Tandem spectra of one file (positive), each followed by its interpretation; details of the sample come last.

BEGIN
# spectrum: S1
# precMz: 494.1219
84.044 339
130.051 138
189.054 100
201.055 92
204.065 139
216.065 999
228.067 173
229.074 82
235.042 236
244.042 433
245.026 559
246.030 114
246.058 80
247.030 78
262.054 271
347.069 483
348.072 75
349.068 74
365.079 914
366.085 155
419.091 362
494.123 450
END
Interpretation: C21H24N3O9S+; most likely C21H23N3O9S as [M+H]+. No structure assigned. Likely class: Carboxylic acids and derivatives. Retention time: 7.0 min.
Peak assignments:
  m/z 84.044 C4H6NO+
  m/z 189.054 C11H9O3+
  m/z 204.065 C11H10NO3+
  m/z 229.074 C7H17O6S+
  m/z 235.042 C12H11O3S+
  m/z 244.042 C13H10NO2S+
  m/z 245.026 C13H9O3S+
  m/z 246.058 C13H12NO2S+
  m/z 262.054 C13H12NO3S+
  m/z 347.069 C16H15N2O5S+ (C5H9NO4 lost)
  m/z 349.068 C12H17N2O8S+ (C9H7NO lost)
  m/z 365.079 C16H17N2O6S+ (C5H7NO3 lost)
  m/z 419.091 C19H19N2O7S+ (C2H5NO2 lost)
  m/z 494.123 C21H24N3O9S+ (precursor)
Structure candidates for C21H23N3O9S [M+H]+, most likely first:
  0.50 CC1=C(SCC(NC(=O)CCC(N)C(=O)O)C(=O)NCC(=O)O)C(=O)c2c(O)cccc2C1=O
  0.50 something else

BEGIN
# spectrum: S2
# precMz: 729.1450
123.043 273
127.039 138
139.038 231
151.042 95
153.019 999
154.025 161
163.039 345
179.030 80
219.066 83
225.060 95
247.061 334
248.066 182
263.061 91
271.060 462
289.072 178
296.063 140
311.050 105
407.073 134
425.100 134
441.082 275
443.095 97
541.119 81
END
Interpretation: Best ion formula, uncertain: C37H29O16+. A better scan would help confirm this. Retention time: 7.2 min.
Peak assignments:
  m/z 123.043 C7H7O2+
  m/z 127.039 C6H7O3+
  m/z 139.038 C7H7O3+
  m/z 163.039 C9H7O3+
  m/z 225.060 C7H13O8+
  m/z 248.066 C13H12O5+•
  m/z 271.060 C15H11O5+
  m/z 425.100 C26H17O6+
  m/z 441.082 C22H17O10+
  m/z 443.095 C22H19O10+

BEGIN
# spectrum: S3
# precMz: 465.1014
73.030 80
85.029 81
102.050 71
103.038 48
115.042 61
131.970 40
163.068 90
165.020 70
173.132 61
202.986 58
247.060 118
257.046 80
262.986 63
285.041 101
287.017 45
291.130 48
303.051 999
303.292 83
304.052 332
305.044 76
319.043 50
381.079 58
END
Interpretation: Ion formula C21H21O12+; adduct and structure open. Retention time: 7.0 min.

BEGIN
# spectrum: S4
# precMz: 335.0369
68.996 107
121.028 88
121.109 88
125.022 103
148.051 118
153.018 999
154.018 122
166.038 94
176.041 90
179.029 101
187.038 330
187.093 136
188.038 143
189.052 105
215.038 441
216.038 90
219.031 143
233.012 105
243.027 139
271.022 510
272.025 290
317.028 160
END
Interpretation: Ion formula C15H11O9+; adduct and structure open. A better scan would help confirm this. Retention time: 7.1 min.

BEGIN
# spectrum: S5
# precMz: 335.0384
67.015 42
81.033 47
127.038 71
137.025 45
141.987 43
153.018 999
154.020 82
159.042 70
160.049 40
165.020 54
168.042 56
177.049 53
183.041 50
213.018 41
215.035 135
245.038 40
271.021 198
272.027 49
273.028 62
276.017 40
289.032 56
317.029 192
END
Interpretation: C15H11O9+; most likely C15H10O9 as [M+H]+. No structure assigned. A better scan would help confirm this. Retention time: 7.1 min.
Peak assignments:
  m/z 81.033 C5H5O+
  m/z 153.018 C7H5O4+ (C8H6O5 lost)
  m/z 317.029 C15H9O8+ (H2O lost)

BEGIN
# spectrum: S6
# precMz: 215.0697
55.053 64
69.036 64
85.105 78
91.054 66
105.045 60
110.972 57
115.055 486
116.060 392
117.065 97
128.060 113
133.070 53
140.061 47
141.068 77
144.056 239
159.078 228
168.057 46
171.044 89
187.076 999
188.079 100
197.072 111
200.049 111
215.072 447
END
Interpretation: Ion formula C13H11O3+; adduct and structure open. A better scan would help confirm this. Retention time: 7.3 min.
Peak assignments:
  m/z 91.054 C7H7+ (C6H4O3 lost)
  m/z 115.055 C9H7+ (C4H4O3 lost)
  m/z 144.056 C10H8O+•
  m/z 171.044 C11H7O2+ (C2H4O lost)
  m/z 187.076 C12H11O2+ (CO lost)
  m/z 215.072 C13H11O3+ (precursor)
Structure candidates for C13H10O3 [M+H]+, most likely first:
  0.08 4,5'-Dimethylangelicin, Cc1cc2c(ccc3c(C)cc(=O)oc32)o1
  0.05 anhydrobarakol, Cc1cc2cc(=O)cc3oc(C)cc(o1)c23
  0.87 something else

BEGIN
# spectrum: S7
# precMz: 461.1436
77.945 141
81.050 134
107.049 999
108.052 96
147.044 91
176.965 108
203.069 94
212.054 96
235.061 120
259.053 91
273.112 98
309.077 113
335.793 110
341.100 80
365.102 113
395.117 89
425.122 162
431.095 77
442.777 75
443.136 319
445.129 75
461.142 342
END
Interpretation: Best ion formula, uncertain: C23H25O10+. A better scan would help confirm this. Retention time: 7.4 min.
Peak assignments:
  m/z 107.049 C7H7O+
  m/z 147.044 C9H7O2+
  m/z 203.069 C12H11O3+
  m/z 273.112 C16H17O4+ (C7H8O6 lost)
  m/z 341.100 C19H17O6+ (C4H8O4 lost)
  m/z 365.102 C21H17O6+ (C2H8O4 lost)
  m/z 425.122 C23H21O8+ (2 H2O lost)
  m/z 431.095 C21H19O10+ (C2H6 lost)
  m/z 461.142 C23H25O10+ (precursor)

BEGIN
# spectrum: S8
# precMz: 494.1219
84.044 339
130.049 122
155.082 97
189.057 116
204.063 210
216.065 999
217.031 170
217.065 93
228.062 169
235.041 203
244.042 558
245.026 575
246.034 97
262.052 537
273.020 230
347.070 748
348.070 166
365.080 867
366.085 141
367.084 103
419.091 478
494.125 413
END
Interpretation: C21H24N3O9S+; most likely C21H23N3O9S as [M+H]+. No structure assigned. Likely class: Carboxylic acids and derivatives. Retention time: 7.0 min.
Peak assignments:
  m/z 84.044 C4H6NO+
  m/z 130.049 C5H8NO3+
  m/z 155.082 C7H11N2O2+
  m/z 217.031 C12H9O2S+
  m/z 228.062 C10H12O6+•
  m/z 235.041 C12H11O3S+
  m/z 244.042 C13H10NO2S+
  m/z 245.026 C13H9O3S+
  m/z 246.034 C7H8N3O7+
  m/z 262.052 C13H12NO3S+
  m/z 273.020 C14H9O4S+
  m/z 347.070 C16H15N2O5S+ (C5H9NO4 lost)
  m/z 348.070 C16H14NO8+ (C5H10N2OS lost)
  m/z 365.080 C16H17N2O6S+ (C5H7NO3 lost)
  m/z 419.091 C19H19N2O7S+ (C2H5NO2 lost)
  m/z 494.125 C21H24N3O9S+ (precursor)
Structure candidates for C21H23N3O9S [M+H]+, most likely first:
  0.50 CC1=C(SCC(NC(=O)CCC(N)C(=O)O)C(=O)NCC(=O)O)C(=O)c2c(O)cccc2C1=O
  0.50 something else

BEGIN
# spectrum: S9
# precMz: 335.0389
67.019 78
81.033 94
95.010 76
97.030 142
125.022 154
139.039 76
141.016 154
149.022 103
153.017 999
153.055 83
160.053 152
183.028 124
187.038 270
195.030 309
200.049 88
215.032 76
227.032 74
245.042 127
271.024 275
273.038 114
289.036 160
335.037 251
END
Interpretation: C15H11O9+; most likely C15H10O9 as [M+H]+. No structure assigned. A better scan would help confirm this. Retention time: 6.9 min.
Peak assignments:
  m/z 81.033 C5H5O+
  m/z 139.039 C7H7O3+ (C8H4O6 lost)
  m/z 149.022 C8H5O3+ (C7H6O6 lost)
  m/z 153.017 C7H5O4+ (C8H6O5 lost)
  m/z 183.028 C8H7O5+ (C7H4O4 lost)
  m/z 187.038 C11H7O3+ (C4H4O6 lost)
  m/z 273.038 C14H9O6+ (CH2O3 lost)
  m/z 335.037 C15H11O9+ (precursor)
Structure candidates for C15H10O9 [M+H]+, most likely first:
  0.10 O=C(O)CC1OC(=O)C=C1c1oc2cc(O)cc(O)c2c(=O)c1O
  0.06 O=c1c(O)c(-c2cc(O)c(O)c(O)c2O)oc2cc(O)cc(O)c12 (in silico)
  0.04 3,5,6,7,2',3',4'-Heptahydroxyflavone, O=c1c(O)c(-c2ccc(O)c(O)c2O)oc2cc(O)c(O)c(O)c12
  0.03 Hibiscetin, O=c1c(O)c(-c2cc(O)c(O)c(O)c2)oc2c(O)c(O)cc(O)c12
  0.03 O=c1c(O)c(-c2cc(O)c(O)c(O)c2)oc2cc(O)c(O)c(O)c12
  0.74 something else

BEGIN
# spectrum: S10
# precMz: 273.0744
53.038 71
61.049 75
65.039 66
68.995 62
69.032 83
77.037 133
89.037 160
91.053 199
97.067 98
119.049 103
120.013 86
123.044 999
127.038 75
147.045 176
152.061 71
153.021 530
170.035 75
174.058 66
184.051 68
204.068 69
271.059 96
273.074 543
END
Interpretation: C15H13O5+; most likely C15H12O5 as [M+H]+. No structure assigned. Retention time: 6.9 min.

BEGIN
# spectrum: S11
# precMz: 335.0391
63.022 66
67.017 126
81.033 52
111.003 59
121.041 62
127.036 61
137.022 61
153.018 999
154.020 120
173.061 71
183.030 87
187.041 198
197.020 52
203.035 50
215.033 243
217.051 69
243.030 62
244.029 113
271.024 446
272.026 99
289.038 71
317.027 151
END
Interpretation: Ion formula C15H11O9+; adduct and structure open. A better scan would help confirm this. Retention time: 7.1 min.
Peak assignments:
  m/z 63.022 C5H3+
  m/z 67.017 C4H3O+
  m/z 81.033 C5H5O+
  m/z 153.018 C7H5O4+ (C8H6O5 lost)
  m/z 215.033 C12H7O4+ (C3H4O5 lost)
  m/z 317.027 C15H9O8+ (H2O lost)

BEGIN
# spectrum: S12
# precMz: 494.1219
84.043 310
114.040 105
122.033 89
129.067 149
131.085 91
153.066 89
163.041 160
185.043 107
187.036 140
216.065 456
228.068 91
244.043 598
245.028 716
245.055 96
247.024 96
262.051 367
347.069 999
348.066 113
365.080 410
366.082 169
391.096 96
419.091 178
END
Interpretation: C21H24N3O9S+; most likely C21H23N3O9S as [M+H]+. No structure assigned. Likely class: Carboxylic acids and derivatives. Retention time: 7.0 min.
Peak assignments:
  m/z 84.043 C4H6NO+
  m/z 131.085 C10H11+
  m/z 153.066 C7H9N2O2+
  m/z 185.043 C6H7N3O4+•
  m/z 244.043 C13H10NO2S+
  m/z 245.028 C9H9O8+
  m/z 245.055 C12H9N2O4+
  m/z 347.069 C16H15N2O5S+ (C5H9NO4 lost)
  m/z 348.066 C17H16O6S+•
  m/z 365.080 C16H17N2O6S+ (C5H7NO3 lost)
  m/z 391.096 C18H19N2O6S+ (C3H5NO3 lost)
  m/z 419.091 C19H19N2O7S+ (C2H5NO2 lost)
Structure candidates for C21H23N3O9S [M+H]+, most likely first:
  0.50 CC1=C(SCC(NC(=O)CCC(N)C(=O)O)C(=O)NCC(=O)O)C(=O)c2c(O)cccc2C1=O
  0.50 something else

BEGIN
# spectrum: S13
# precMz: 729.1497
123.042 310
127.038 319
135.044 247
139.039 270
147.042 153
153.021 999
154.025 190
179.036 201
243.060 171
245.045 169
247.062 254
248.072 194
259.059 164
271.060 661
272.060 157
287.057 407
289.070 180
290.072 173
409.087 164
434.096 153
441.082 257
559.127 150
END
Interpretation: Low-mass fragments fit 139.039 C7H7O3+. Retention time: 7.3 min.

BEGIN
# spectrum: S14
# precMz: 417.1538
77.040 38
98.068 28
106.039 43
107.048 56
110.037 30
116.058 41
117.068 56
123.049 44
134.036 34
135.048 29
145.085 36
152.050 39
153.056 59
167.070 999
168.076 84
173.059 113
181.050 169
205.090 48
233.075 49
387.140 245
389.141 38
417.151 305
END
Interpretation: C22H25O8+; most likely C22H24O8 as [M+H]+. No structure assigned. A better scan would help confirm this. Retention time: 6.9 min.
Peak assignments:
  m/z 107.048 C7H7O+
  m/z 167.070 C9H11O3+
  m/z 173.059 C11H9O2+
  m/z 181.050 C9H9O4+
  m/z 417.151 C22H25O8+ (precursor)

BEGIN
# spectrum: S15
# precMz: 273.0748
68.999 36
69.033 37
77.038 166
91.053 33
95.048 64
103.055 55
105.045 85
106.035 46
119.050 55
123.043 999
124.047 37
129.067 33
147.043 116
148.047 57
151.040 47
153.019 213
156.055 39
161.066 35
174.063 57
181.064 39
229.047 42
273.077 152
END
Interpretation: C15H13O5+; most likely C15H12O5 as [M+H]+. No structure assigned. A better scan would help confirm this. Retention time: 6.9 min.
Peak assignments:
  m/z 77.038 C6H5+ (C9H8O5 lost)
  m/z 95.048 C6H7O+ (C9H6O4 lost)
  m/z 119.050 C8H7O+ (C7H6O4 lost)
  m/z 123.043 C7H7O2+ (C8H6O3 lost)
  m/z 147.043 C9H7O2+ (C6H6O3 lost)
  m/z 273.077 C15H13O5+ (precursor)

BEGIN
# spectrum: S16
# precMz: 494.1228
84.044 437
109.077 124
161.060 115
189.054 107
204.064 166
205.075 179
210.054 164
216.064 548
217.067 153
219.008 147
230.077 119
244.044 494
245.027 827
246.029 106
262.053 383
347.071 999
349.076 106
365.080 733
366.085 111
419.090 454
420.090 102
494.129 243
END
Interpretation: Best ion formula, uncertain: C21H24N3O9S+. Retention time: 7.0 min.
Peak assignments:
  m/z 84.044 C4H6NO+
  m/z 161.060 C10H9O2+
  m/z 189.054 C11H9O3+
  m/z 205.075 C14H9N2+
  m/z 230.077 C8H12N3O5+
  m/z 244.044 C9H10NO7+
  m/z 245.027 C7H7N3O7+•
  m/z 262.053 C13H12NO3S+
  m/z 347.071 C19H13N3O2S+•
  m/z 365.080 C16H17N2O6S+ (C5H7NO3 lost)
  m/z 419.090 C19H19N2O7S+ (C2H5NO2 lost)
Structure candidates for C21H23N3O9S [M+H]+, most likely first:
  0.12 CC1=C(SCC(NC(=O)CCC(N)C(=O)O)C(=O)NCC(=O)O)C(=O)c2c(O)cccc2C1=O
  0.88 something else

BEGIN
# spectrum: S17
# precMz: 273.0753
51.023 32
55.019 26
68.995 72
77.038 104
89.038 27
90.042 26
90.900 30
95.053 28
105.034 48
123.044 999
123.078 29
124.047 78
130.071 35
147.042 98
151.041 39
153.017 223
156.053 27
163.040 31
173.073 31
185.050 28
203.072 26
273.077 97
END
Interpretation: C15H13O5+; most likely C15H12O5 as [M+H]+. No structure assigned. A better scan would help confirm this. Retention time: 6.9 min.
Peak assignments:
  m/z 77.038 C6H5+ (C9H8O5 lost)
  m/z 105.034 C7H5O+ (C8H8O4 lost)
  m/z 123.044 C7H7O2+ (C8H6O3 lost)
  m/z 273.077 C15H13O5+ (precursor)

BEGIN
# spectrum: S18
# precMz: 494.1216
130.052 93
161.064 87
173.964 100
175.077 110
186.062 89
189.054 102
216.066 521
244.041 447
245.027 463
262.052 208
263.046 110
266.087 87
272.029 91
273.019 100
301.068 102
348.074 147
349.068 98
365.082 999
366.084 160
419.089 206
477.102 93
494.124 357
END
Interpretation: C21H24N3O9S+; most likely C21H23N3O9S as [M+H]+. No structure assigned. Likely class: Carboxylic acids and derivatives. A better scan would help confirm this. Retention time: 7.4 min.
Peak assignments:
  m/z 189.054 C11H9O3+
  m/z 262.052 C13H12NO3S+
  m/z 266.087 C9H16NO8+
  m/z 301.068 C20H13OS+ (CH11N3O8 lost)
  m/z 348.074 C13H18NO8S+ (C8H6N2O lost)
  m/z 349.068 C12H17N2O8S+ (C9H7NO lost)
  m/z 365.082 C19H15N3O3S+•
  m/z 419.089 C19H19N2O7S+ (C2H5NO2 lost)
  m/z 494.124 C21H24N3O9S+ (precursor)
Structure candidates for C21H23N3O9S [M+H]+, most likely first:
  0.36 CC1=C(SCC(NC(=O)CCC(N)C(=O)O)C(=O)NCC(=O)O)C(=O)c2c(O)cccc2C1=O
  0.64 something else

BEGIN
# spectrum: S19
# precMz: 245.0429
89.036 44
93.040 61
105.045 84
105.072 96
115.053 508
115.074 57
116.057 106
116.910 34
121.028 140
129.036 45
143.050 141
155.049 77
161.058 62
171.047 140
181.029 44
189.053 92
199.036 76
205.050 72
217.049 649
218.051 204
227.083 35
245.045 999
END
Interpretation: Ion formula C13H9O5+; adduct and structure open. A better scan would help confirm this. Retention time: 6.9 min.
Peak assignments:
  m/z 115.053 C9H7+ (C4H2O5 lost)
  m/z 121.028 C7H5O2+ (C6H4O3 lost)
  m/z 143.050 C10H7O+ (C3H2O4 lost)
  m/z 155.049 C11H7O+ (C2H2O4 lost)
  m/z 217.049 C12H9O4+ (CO lost)
  m/z 245.045 C13H9O5+ (precursor)
Structure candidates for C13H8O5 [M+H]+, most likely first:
  0.09 7,8-Dihydroxy-1-methylnaphtho[2,3-c]furan-4,9-dione, Cc1occ2c1C(=O)c1c(ccc(O)c1O)C2=O
  0.05 Urolithin C, O=c1oc2cc(O)ccc2c2cc(O)c(O)cc12
  0.86 something else

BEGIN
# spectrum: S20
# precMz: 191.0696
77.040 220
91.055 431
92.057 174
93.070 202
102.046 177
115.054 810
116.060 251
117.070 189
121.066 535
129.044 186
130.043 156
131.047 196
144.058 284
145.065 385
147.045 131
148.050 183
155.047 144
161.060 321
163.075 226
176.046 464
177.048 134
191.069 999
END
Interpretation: Ion formula C11H11O3+; adduct and structure open. Retention time: 7.3 min.

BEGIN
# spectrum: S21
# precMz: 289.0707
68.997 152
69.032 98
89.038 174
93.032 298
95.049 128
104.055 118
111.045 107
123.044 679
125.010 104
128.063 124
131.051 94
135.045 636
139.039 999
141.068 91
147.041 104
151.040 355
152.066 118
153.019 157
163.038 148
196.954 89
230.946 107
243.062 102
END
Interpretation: C15H13O6+; most likely C15H12O6 as [M+H]+. No structure assigned. A better scan would help confirm this. Retention time: 7.0 min.
Peak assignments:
  m/z 68.997 C3HO2+
  m/z 89.038 C7H5+
  m/z 93.032 C6H5O+ (C9H8O5 lost)
  m/z 95.049 C6H7O+ (C9H6O5 lost)
  m/z 123.044 C7H7O2+ (C8H6O4 lost)
  m/z 135.045 C8H7O2+ (C7H6O4 lost)
  m/z 139.039 C7H7O3+ (C8H6O3 lost)
  m/z 163.038 C9H7O3+ (C6H6O3 lost)

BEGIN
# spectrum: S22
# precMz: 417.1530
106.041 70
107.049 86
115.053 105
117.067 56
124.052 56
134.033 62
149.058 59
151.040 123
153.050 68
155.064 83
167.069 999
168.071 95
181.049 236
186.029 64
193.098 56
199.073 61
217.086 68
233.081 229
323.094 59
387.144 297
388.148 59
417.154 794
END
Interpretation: Best ion formula, uncertain: C22H25O8+. Retention time: 7.0 min.
Peak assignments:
  m/z 107.049 C7H7O+
  m/z 115.053 C9H7+
  m/z 167.069 C9H11O3+
  m/z 181.049 C9H9O4+
  m/z 217.086 C13H13O3+
  m/z 233.081 C13H13O4+ (C9H12O4 lost)
  m/z 387.144 C21H23O7+ (CH2O lost)
  m/z 417.154 C22H25O8+ (precursor)

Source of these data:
Species: Nepenthes x ventrata
Mass spectrometer: Bruker Daltonics maXis series
Extract: polar (methanol buffer)
Treatment: fed Drosophila melanogaster
Time: 72 h
Material: leaf blade
Method: concentrated injection, positive mode
Project: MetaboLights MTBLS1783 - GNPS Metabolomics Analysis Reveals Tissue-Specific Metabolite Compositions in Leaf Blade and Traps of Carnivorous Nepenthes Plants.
